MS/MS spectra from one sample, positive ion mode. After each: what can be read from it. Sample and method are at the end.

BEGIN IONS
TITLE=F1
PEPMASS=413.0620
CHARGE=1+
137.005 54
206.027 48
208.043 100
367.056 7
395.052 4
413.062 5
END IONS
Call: Probably not a sample metabolite as such: iron adduct ion, FeC12H23NO11+. Estimated probability 0.50. It comes off at 4.3 min.

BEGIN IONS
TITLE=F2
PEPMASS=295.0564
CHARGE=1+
88.021 7 C3H6NS+
100.021 5 C4H6NS+
114.037 15 C5H8NS+
130.032 94 C5H8NOS+
142.032 58 C6H8NOS+
175.086 8 C10H11N2O+
176.020 45 C6H10NOS2+
190.032 10 C10H8NOS+
221.074 3
249.069 8 C12H13N2O2S+ loss of CH2S
295.056 100 C13H15N2O2S2+ (precursor)
END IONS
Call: Likely formula C13H14N2O2S2 ([M+H]+, ion C13H15N2O2S2+). Estimated probability 0.89. It comes off at 4.3 min.
Candidates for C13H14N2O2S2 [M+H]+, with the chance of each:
- CN1C(=O)CSC1C1CSC(c2ccccc2O)=N1 (in silico) (0.19)
- something else (0.81)

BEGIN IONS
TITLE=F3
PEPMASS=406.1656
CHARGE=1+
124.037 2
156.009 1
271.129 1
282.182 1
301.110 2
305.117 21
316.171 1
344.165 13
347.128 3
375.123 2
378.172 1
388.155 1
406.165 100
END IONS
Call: Ranked ion formulas (unconfirmed): C19H29NNaO5S+ 0.15. Neutral losses: CH5N to 375.123. It comes off at 3.9 min.

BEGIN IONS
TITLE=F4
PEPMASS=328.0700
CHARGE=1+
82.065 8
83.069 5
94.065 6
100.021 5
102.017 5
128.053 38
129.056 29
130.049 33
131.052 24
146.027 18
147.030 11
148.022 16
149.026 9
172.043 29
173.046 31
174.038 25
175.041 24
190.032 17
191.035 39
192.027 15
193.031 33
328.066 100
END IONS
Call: Fragments with one fitting formula: 94.065 C6H8N+, 82.065 C5H8N+. It comes off at 4.1 min.

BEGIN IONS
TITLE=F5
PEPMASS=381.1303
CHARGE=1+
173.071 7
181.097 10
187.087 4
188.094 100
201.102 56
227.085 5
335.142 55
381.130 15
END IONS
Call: Ranked ion formulas (unconfirmed): C18H25N2O3S2+ 0.54. Top candidate: [M+H]+ of C18H24N2O3S2. If C18H25N2O3S2+: main product ions: 335.142 C17H23N2O3S+, 227.085 C10H15N2O2S+, 201.102 C12H13N2O+, 187.087 C11H11N2O+, 181.097 C9H13N2O2+, 173.071 C10H9N2O+. It comes off at 4.4 min.

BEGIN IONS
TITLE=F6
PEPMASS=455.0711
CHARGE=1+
156.899 3
178.032 7 C9H8NOS+
208.043 7 C10H10NO2S+
230.025 79
248.035 100
283.052 3
284.836 3
328.042 4
408.974 10
END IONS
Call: Likely formula C20H20N2O5S2 ([M+Na]+, ion C20H20N2NaO5S2+). This ion alone may not settle the call. Estimated probability 0.86. It comes off at 4.8 min.

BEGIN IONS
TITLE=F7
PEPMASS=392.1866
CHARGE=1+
124.037 5 C4H7NNaO2+
156.009 66
183.047 4
289.123 100 C15H22NaO2S+
392.186 69 C19H31NNaO4S+ (precursor)
END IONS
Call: Likely formula C19H31NO4S ([M+Na]+, ion C19H31NNaO4S+). This ion alone may not settle the call. Estimated probability 0.89. It comes off at 3.9 min.

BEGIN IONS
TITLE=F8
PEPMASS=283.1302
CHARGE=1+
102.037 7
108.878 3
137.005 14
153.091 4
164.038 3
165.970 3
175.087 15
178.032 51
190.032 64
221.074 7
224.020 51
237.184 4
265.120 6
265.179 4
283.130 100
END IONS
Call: The ion is C16H20NaO3+. This ion alone may not settle the call. Much of the strong signal is not assigned to this ion. It comes off at 4.4 min.

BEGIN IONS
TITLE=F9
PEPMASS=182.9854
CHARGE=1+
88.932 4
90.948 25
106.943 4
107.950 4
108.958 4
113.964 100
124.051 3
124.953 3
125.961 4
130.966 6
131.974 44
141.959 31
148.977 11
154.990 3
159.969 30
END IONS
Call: Reads as inorganic or metal-containing ion. Estimated probability 0.80. It comes off at 4.5 min.

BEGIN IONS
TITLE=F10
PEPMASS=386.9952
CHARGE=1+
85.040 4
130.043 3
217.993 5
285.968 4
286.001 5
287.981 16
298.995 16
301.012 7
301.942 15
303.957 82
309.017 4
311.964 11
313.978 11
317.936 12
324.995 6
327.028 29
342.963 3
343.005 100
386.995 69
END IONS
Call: Ranked ion formulas (unconfirmed): C13H11N2O8S2+ 0.70. Top candidate: [M+H]+ of C13H10N2O8S2. If C13H11N2O8S2+: fragment formulas: 343.005 C12H11N2O6S2+, 327.028 C12H11N2O7S+, 324.995 C12H9N2O5S2+, 313.978 C11H8NO6S2+, 311.964 C11H6NO6S2+, 303.957 C9H6NO7S2+, 301.012 C10H9N2O7S+, 298.995 C10H7N2O7S+, 287.981 C9H6NO8S+, 286.001 C10H8NO7S+, 85.040 C3H5N2O+. Neutral losses: CO2 to 343.005, C2H5NO2 to 311.964. It comes off at 4.6 min.

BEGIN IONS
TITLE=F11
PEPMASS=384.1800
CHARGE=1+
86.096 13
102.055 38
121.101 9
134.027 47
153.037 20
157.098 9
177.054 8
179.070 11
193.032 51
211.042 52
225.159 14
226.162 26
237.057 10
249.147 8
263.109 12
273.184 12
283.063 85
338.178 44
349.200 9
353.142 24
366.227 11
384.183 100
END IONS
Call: Fragments with one fitting formula: 121.101 C9H13+, 102.055 C4H8NO2+, 86.096 C5H12N+. Possible markers: 86.096 (leucine or isoleucine immonium). It comes off at 4.0 min.

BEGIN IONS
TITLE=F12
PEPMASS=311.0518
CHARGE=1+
90.037 46 C3H8NS+
104.016 8 C3H6NOS+
116.983 21 C4H5S2+
120.044 6 C7H6NO+
130.032 5 C5H8NOS+
146.027 4 C5H8NO2S+
164.020 74 C5H10NOS2+
174.004 37 C6H8NOS2+
192.015 100 C6H10NO2S2+
194.027 24 C9H8NO2S+
311.051 35 C13H15N2O3S2+ (precursor)
END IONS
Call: Likely formula C13H14N2O3S2 ([M+H]+, ion C13H15N2O3S2+). Estimated probability 0.78. It comes off at 4.4 min.

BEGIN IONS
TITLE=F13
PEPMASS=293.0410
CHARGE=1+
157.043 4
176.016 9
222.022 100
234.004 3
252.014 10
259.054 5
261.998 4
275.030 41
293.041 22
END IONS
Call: Ion formula probably C13H13N2O2S2+. This ion alone may not settle the call. Much of the strong signal is not assigned to this ion. It comes off at 4.4 min.

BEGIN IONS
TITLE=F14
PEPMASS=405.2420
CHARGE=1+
81.070 6 C6H9+
83.086 13 C6H11+
93.070 3
95.085 8 C7H11+
97.101 15 C7H13+
107.085 6 C8H11+
109.101 8 C8H13+
111.117 8 C8H15+
116.016 45 C4H6NOS+
121.101 12 C9H13+
135.117 8 C10H15+
144.011 30 C5H6NO2S+
162.022 88 C5H8NO3S+
191.180 8 C14H23+
209.190 100 C14H25O+
284.205 17 C16H30NOS+
285.030 13
302.214 8 C16H32NO2S+
312.199 7 C17H30NO2S+ loss of C2H7NO3
388.211 5
405.239 6 C19H37N2O5S+ (precursor)
END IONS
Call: Ion formula probably C19H37N2O5S+. Class: Carboxylic acids and derivatives. Estimated probability 0.69. It comes off at 4.5 min.
Candidates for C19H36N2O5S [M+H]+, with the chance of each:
- CCCCCCCCCCCC(O)CC(=O)NC(CS)C(=O)NCC(=O)O (in silico) (0.16)
- something else (0.84)

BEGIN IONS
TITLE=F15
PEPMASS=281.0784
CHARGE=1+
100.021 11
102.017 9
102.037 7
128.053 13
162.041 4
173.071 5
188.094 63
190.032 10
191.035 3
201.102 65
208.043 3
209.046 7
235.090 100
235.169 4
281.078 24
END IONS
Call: Ranked ion formulas (unconfirmed): C13H17N2OS2+ 0.23. It comes off at 4.7 min.

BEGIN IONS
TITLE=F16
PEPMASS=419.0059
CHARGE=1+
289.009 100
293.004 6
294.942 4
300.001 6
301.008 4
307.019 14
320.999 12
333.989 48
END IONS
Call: Probably not a sample metabolite as such: iron adduct ion, FeC17H15O9+. Estimated probability 0.53. It comes off at 4.5 min.

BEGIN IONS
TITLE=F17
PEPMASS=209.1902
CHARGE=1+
83.086 14 C6H11+
84.960 33
85.101 7 C6H13+
85.963 7
93.070 7 C7H9+
95.086 30 C7H11+
97.065 7 C6H9O+
102.970 6
107.086 16 C8H11+
109.101 15 C8H13+
111.080 6 C7H11O+ loss of C7H14
121.101 8 C9H13+ loss of C5H12O
125.096 29 C8H13O+ loss of C6H12
135.117 31 C10H15+ loss of C4H10O
143.997 8
145.000 6
153.127 45 C10H17O+ loss of C4H8
167.143 7 C11H19O+ loss of C3H6
178.086 9
179.035 6
191.179 7 C14H23+ loss of H2O
209.190 100 C14H25O+ (precursor)
END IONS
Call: The ion is C14H25O+. Estimated probability 1.00. It comes off at 4.6 min.
Candidates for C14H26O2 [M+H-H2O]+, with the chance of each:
- 2,4,7,9-Tetramethyl-5-decyne-4,7-diol, CC(C)CC(C)(O)C#CC(C)(O)CC(C)C (0.30)
- something else (0.70)

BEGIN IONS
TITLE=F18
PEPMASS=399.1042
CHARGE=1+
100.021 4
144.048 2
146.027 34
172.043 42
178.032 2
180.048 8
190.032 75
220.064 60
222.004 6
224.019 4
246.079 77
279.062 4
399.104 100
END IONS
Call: Ranked ion formulas (unconfirmed): C17H23N2O5S2+ 0.61. Top candidate: [M+H]+ of C17H22N2O5S2. If C17H23N2O5S2+: fragment formulas: 279.062 C13H15N2OS2+, 246.079 C10H16NO4S+, 224.019 C10H10NOS2+, 222.004 C10H8NOS2+, 220.064 C8H14NO4S+, 190.032 C10H8NOS+, 180.048 C9H10NOS+, 172.043 C7H10NO2S+, 146.027 C5H8NO2S+, 100.021 C4H6NS+. It comes off at 4.0 min.

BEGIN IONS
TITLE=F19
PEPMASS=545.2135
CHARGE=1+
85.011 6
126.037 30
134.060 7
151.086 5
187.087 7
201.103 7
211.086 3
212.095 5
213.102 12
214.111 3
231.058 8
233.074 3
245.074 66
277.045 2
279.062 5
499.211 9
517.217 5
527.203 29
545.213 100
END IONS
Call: Ranked ion formulas (unconfirmed): C28H37N2O5S2+ 0.34. Neutral losses: H2O to 527.203. It comes off at 4.8 min.

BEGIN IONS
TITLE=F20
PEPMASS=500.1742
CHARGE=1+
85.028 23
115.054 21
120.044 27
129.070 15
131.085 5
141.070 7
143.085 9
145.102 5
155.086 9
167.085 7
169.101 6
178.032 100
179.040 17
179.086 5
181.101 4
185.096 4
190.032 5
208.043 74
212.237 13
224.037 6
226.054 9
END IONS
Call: Ranked ion formulas (unconfirmed): C26H30NO7S+ 0.69. Top candidate: [M+H]+ of C26H29NO7S. If C26H30NO7S+: peaks explained: 226.054 C10H12NO3S+, 224.037 C10H10NO3S+, 208.043 C10H10NO2S+, 190.032 C10H8NOS+, 185.096 C13H13O+, 179.086 C14H11+, 178.032 C9H8NOS+, 169.101 C13H13+, 167.085 C13H11+, 155.086 C12H11+, 145.102 C11H13+, 143.085 C11H11+, 141.070 C11H9+, 131.085 C10H11+, 129.070 C10H9+, 120.044 C7H6NO+, 115.054 C9H7+, 85.028 C4H5O2+. It comes off at 4.8 min.

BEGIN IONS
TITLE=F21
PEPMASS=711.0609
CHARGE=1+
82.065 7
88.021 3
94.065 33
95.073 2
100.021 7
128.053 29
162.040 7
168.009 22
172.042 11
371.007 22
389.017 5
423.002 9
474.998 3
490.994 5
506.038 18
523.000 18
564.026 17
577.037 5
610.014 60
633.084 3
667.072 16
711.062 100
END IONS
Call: Ranked ion formulas (unconfirmed): C27H23N2O19S+ 0.23. Neutral losses: CO2 to 667.072. Fragments with one fitting formula: 94.065 C6H8N+, 82.065 C5H8N+. It comes off at 4.0 min.

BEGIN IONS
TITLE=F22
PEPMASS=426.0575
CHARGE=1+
176.016 7 C9H6NOS+
206.027 55 C10H8NO2S+
221.038 13
222.022 100 C10H8NO3S+
408.047 21 C20H14N3O3S2+ loss of H2O
END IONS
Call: Ion formula probably C20H16N3O4S2+. Estimated probability 0.69. It comes off at 4.8 min.

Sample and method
Source: Pseudomonas
MS platform: Q Exactive
Fraction: 5
Dataset: Fractions Pseudomonas
Tags: Bioactivity guided fractionation
Repository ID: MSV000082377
